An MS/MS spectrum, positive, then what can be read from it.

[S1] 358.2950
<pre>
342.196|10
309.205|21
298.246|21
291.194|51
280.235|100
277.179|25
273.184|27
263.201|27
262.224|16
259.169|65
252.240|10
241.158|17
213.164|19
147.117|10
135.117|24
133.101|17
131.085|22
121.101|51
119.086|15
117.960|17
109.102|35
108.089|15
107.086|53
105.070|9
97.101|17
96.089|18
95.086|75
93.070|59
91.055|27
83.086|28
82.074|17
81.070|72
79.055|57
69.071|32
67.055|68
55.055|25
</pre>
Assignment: Best ion formula, uncertain: C20H40NO4+. Estimated probability 0.79. RT 7.1 min.
Fragment ions: 55.055 C4H7+ | 67.055 C5H7+ | 69.071 C5H9+ | 79.055 C6H7+ | 81.070 C6H9+ | 83.086 C6H11+ | 91.055 C7H7+ | 93.070 C7H9+ | 95.086 C7H11+ | 97.101 C7H13+ | 105.070 C8H9+ | 107.086 C8H11+ | 109.102 C8H13+ | 119.086 C9H11+ | 121.101 C9H13+ | 131.085 C10H11+ | 133.101 C10H13+ | 135.117 C10H15+ | 147.117 C11H15+ | 263.201 C17H27O2+ loss of C3H13NO2

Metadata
Source: Papio
Mass spectrometer: Q Exactive
Preparation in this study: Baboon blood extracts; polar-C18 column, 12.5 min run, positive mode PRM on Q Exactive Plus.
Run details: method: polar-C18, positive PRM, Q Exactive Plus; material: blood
Project: Massive UTEP BB Pos PRM 04192019
